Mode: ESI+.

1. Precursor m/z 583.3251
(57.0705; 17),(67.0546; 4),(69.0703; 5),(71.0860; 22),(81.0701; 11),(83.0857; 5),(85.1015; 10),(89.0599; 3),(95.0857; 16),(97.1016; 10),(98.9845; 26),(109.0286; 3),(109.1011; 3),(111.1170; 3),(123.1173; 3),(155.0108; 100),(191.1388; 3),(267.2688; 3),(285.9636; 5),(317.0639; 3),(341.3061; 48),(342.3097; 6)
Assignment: Probably LPI 18:0, C27H53O12P, as [M+H-H2O]+. (p = 0.81). RT = 7.0 min.
Peak assignments: m/z 341.3061 C21H41O3+; m/z 155.0108 C3H8O5P+; m/z 98.9845 H4O4P+; m/z 97.1016 C7H13+; m/z 95.0857 C7H11+; m/z 85.1015 C6H13+; m/z 83.0857 C6H11+; m/z 81.0701 C6H9+; m/z 71.0860 C5H11+; m/z 69.0703 C5H9+; m/z 57.0705 C4H9+

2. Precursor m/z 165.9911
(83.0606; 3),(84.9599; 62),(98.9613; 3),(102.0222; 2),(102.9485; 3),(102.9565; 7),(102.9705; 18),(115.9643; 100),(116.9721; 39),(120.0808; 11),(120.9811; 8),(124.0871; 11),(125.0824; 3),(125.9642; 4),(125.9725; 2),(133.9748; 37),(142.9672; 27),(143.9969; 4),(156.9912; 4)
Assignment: Reads as inorganic or metal-containing ion. (p = 0.80). RT = 7.0 min

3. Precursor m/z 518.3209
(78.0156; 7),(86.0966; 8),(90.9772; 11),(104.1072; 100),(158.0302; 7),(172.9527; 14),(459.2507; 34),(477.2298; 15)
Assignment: Tentatively the lipid LPC 16:0 (C24H50NO7P, [M+Na]+). (p = 0.56). RT = 7.0 min.
Peak assignments: m/z 459.2507 C21H41NaO7P+; m/z 104.1072 C5H14NO+; m/z 86.0966 C5H12N+

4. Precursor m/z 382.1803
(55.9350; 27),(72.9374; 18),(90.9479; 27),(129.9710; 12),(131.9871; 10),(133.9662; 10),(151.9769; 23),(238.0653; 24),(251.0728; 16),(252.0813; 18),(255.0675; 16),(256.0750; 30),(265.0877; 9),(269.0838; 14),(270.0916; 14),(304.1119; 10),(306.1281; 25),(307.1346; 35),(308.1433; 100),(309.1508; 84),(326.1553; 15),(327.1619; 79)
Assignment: Likely iron adduct ion: FeC16H37NO3Cl+. (p = 0.69). RT = 7.0 min

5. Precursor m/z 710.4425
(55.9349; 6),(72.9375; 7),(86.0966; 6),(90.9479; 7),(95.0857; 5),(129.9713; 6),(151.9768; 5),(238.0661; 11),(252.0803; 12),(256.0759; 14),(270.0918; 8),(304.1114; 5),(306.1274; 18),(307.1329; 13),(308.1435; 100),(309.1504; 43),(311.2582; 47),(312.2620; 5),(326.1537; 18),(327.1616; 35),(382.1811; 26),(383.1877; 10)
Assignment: Ranked ion formulas (unconfirmed): C45H60NO6+ 0.32. Fragments with one fitting formula: 95.0857 C7H11+, 86.0966 C5H12N+. RT = 7.1 min

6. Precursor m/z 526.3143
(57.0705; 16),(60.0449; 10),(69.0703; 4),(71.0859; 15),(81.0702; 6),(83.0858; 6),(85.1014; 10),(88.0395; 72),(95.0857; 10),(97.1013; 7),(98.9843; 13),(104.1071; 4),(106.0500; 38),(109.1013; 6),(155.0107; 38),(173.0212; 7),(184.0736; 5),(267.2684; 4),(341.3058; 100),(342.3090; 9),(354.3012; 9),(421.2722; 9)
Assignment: Tentatively the lipid LPS 18:0 (C24H48NO9P, [M+H]+). (p = 0.70). RT = 7.1 min.
Peak assignments: m/z 421.2722 C21H42O6P+; m/z 354.3012 C21H40NO3+; m/z 341.3058 C21H41O3+; m/z 184.0736 C5H15NO4P+; m/z 173.0212 C3H10O6P+; m/z 155.0107 C3H8O5P+; m/z 109.1013 C8H13+; m/z 106.0500 C3H8NO3+; m/z 104.1071 C5H14NO+; m/z 98.9843 H4O4P+; m/z 97.1013 C7H13+; m/z 95.0857 C7H11+; m/z 88.0395 C3H6NO2+; m/z 85.1014 C6H13+; m/z 83.0858 C6H11+; m/z 81.0702 C6H9+; m/z 71.0859 C5H11+; m/z 60.0449 C2H6NO+; m/z 57.0705 C4H9+

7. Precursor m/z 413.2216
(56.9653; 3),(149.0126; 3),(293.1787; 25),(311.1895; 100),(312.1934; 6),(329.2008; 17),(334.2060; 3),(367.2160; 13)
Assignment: Ranked ion formulas (unconfirmed): C19H33N4O4S+ 0.47. Mass differences fit CH2O2 to 367.2160. RT = 7.1 min

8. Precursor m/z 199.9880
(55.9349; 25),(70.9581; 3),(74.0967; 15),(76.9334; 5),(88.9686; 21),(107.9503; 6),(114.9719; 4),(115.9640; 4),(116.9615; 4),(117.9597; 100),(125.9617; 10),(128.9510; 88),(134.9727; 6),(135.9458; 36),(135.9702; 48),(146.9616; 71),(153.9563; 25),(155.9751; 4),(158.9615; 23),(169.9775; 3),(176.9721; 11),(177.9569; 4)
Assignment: Reads as inorganic or metal-containing ion. (p = 0.80). RT = 7.1 min

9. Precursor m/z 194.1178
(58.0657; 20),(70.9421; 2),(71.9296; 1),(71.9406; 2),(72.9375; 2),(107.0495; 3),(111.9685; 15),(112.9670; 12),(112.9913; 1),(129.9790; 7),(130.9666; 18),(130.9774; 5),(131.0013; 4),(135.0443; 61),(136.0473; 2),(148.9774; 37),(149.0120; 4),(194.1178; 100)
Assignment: C11H16NO2+; most likely C11H16NO2 as [M]+. No structure assigned. RT = 7.1 min

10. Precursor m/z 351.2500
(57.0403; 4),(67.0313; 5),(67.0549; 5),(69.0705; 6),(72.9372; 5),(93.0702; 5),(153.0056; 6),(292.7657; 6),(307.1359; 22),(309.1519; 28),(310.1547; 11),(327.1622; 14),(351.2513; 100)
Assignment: Ion formula C19H36NaO4+; adduct and structure open. Another ion of the same compound would help confirm this. RT = 7.1 min

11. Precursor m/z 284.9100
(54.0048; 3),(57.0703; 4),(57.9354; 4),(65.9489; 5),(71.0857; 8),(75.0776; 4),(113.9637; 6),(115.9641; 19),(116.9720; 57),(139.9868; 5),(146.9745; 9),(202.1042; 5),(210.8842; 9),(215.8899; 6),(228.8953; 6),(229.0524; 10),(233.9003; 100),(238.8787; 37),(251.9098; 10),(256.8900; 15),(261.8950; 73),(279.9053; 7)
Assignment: Reads as inorganic or metal-containing ion. (p = 0.80). RT = 7.1 min

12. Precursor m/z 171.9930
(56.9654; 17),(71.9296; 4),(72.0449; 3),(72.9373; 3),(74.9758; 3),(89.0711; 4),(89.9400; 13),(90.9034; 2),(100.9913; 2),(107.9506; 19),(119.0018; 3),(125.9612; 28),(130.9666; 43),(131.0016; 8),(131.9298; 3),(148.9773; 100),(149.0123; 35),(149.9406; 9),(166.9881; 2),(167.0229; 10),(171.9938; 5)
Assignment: Reads as inorganic or metal-containing ion. (p = 0.80). RT = 7.1 min

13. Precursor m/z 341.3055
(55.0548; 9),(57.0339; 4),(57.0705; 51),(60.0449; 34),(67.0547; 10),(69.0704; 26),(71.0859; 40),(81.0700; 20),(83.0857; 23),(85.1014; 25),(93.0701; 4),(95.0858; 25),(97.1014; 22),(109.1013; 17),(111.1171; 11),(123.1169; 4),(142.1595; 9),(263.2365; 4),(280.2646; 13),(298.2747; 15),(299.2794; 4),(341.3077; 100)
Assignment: Fragments with one fitting formula: 123.1169 C9H15+, 111.1171 C8H15+, 109.1013 C8H13+, 97.1014 C7H13+, 95.0858 C7H11+, 93.0701 C7H9+, 85.1014 C6H13+, 83.0857 C6H11+, 81.0700 C6H9+, 71.0859 C5H11+, 69.0704 C5H9+, 67.0547 C5H7+, 60.0449 C2H6NO+, 57.0705 C4H9+, 57.0339 C3H5O+, 55.0548 C4H7+. RT = 7.2 min

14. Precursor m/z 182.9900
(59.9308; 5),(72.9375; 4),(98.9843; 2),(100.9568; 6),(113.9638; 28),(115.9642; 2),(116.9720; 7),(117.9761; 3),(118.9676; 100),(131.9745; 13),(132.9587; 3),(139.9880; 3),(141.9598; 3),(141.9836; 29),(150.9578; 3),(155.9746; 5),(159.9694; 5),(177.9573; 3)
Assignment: Reads as inorganic or metal-containing ion. (p = 0.80). RT = 7.2 min

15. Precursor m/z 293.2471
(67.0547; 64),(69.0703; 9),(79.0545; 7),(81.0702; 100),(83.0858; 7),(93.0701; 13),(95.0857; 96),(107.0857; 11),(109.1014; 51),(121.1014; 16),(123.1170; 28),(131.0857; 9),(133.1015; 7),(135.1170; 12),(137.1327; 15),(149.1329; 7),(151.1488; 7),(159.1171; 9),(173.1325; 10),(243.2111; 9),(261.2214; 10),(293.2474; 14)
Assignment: Tentatively the lipid FA 18:3 methyl ester (C19H32O2, [M+H]+). (p = 0.59). RT = 7.2 min.
Peak assignments: m/z 293.2474 C19H33O2+ (precursor); m/z 261.2214 C18H29O+; m/z 243.2111 C18H27+; m/z 159.1171 C12H15+; m/z 151.1488 C11H19+; m/z 149.1329 C11H17+; m/z 137.1327 C10H17+; m/z 135.1170 C10H15+; m/z 133.1015 C10H13+; m/z 131.0857 C10H11+; m/z 123.1170 C9H15+; m/z 121.1014 C9H13+; m/z 109.1014 C8H13+; m/z 107.0857 C8H11+; m/z 95.0857 C7H11+; m/z 93.0701 C7H9+; m/z 83.0858 C6H11+; m/z 81.0702 C6H9+; m/z 79.0545 C6H7+; m/z 69.0703 C5H9+; m/z 67.0547 C5H7+

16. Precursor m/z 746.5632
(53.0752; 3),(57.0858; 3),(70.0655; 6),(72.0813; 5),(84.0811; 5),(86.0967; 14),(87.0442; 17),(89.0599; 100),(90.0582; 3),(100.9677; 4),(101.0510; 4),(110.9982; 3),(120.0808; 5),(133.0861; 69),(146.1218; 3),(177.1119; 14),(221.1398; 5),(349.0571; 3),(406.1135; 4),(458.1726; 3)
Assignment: C37H80NO13+; most likely C37H76O13 as [M+NH4]+. No structure assigned. Likely class: Organooxygen compounds. (p = 0.86). RT = 7.2 min.
Candidates for C37H76O13 [M+NH4]+, with the chance of each: CCCCCCCCCCCCCOCCOCCOCCOCCOCCOCCOCCOCCOCCOCCOCCOCCO: 46%; CC(C)CCCCCCCCCCOCCOCCOCCOCCOCCOCCOCCOCCOCCOCCOCCOCCO: 4%; something else: 50%
Peak assignments: m/z 177.1119 C8H17O4+; m/z 133.0861 C6H13O3+; m/z 89.0599 C4H9O2+; m/z 87.0442 C4H7O2+

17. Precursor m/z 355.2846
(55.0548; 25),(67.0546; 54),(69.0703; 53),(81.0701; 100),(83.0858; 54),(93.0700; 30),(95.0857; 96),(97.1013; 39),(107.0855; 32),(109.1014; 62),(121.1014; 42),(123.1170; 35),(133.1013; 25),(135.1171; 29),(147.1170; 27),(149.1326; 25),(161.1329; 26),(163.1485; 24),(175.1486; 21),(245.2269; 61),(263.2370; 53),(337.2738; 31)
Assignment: C21H39O4+; most likely C21H38O4 as [M+H]+. No structure assigned. (p = 0.97). RT = 7.2 min.
Peak assignments: m/z 337.2738 C21H37O3+; m/z 263.2370 C18H31O+; m/z 245.2269 C18H29+; m/z 175.1486 C13H19+; m/z 163.1485 C12H19+; m/z 161.1329 C12H17+; m/z 149.1326 C11H17+; m/z 147.1170 C11H15+; m/z 135.1171 C10H15+; m/z 133.1013 C10H13+; m/z 123.1170 C9H15+; m/z 121.1014 C9H13+; m/z 109.1014 C8H13+; m/z 107.0855 C8H11+; m/z 97.1013 C7H13+; m/z 95.0857 C7H11+; m/z 93.0700 C7H9+; m/z 83.0858 C6H11+; m/z 81.0701 C6H9+; m/z 69.0703 C5H9+; m/z 67.0546 C5H7+; m/z 55.0548 C4H7+

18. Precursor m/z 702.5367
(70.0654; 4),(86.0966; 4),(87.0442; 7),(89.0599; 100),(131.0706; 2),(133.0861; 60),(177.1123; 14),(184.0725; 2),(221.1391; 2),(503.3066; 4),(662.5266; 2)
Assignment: Tentative composition C35H76NO12+. (p = 0.58). RT = 7.2 min.
Candidates for C35H72O12 [M+NH4]+, with the chance of each: CCCCCCCCCCCCCOCCOCCOCCOCCOCCOCCOCCOCCOCCOCCOCCO: 41%; something else: 59%
Peak assignments: m/z 177.1123 C8H17O4+; m/z 133.0861 C6H13O3+; m/z 89.0599 C4H9O2+; m/z 87.0442 C4H7O2+

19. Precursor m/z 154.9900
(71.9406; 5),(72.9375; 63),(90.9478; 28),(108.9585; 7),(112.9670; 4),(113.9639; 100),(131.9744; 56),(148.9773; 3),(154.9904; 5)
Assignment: Reads as inorganic or metal-containing ion. (p = 0.80). RT = 7.3 min

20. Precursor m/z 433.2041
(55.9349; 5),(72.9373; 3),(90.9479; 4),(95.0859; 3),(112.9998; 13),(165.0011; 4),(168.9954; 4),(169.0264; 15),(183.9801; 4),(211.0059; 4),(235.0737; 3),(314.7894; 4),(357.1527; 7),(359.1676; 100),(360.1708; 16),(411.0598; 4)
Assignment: Ranked ion formulas (unconfirmed): C18H34NaO10+ 0.35. RT = 7.3 min

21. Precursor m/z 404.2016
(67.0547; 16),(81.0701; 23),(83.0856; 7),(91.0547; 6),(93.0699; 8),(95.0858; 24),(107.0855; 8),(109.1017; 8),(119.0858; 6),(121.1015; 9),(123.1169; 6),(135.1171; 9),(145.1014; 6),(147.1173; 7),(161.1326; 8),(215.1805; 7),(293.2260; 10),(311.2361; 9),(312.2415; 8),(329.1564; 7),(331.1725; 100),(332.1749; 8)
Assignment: Fragments with one fitting formula: 161.1326 C12H17+, 147.1173 C11H15+, 145.1014 C11H13+, 135.1171 C10H15+, 123.1169 C9H15+, 121.1015 C9H13+, 119.0858 C9H11+, 109.1017 C8H13+, 107.0855 C8H11+, 95.0858 C7H11+, 93.0699 C7H9+, 91.0547 C7H7+, 83.0856 C6H11+, 81.0701 C6H9+, 67.0547 C5H7+. RT = 7.3 min

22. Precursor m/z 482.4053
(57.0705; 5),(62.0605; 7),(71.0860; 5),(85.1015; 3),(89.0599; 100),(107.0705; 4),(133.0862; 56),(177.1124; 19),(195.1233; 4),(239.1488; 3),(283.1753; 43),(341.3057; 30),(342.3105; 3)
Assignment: C25H56NO7+; most likely C25H52O7 as [M+NH4]+. No structure assigned. Likely class: Organooxygen compounds. (p = 0.87). RT = 7.4 min.
Candidates for C25H52O7 [M+NH4]+, with the chance of each: CCCCCCCCCCCCCOCCOCCOCCOCCOCCOCCO: 27%; CCCCCCCCCCCC(C)OCCOCCOCCOCCOCCOCCO (in silico): 8%; something else: 65%
Peak assignments: m/z 283.1753 C12H27O7+; m/z 195.1233 C8H19O5+; m/z 71.0860 C5H11+; m/z 57.0705 C4H9+

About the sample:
Species: Mus musculus
Mass spectrometer: Q Exactive
Method: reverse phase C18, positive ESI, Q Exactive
Extract: methanol-water (1:1)
Material: ileum
Project: ABX 3D Mouse Plates 1-16
Keywords: 3DMouse
Repository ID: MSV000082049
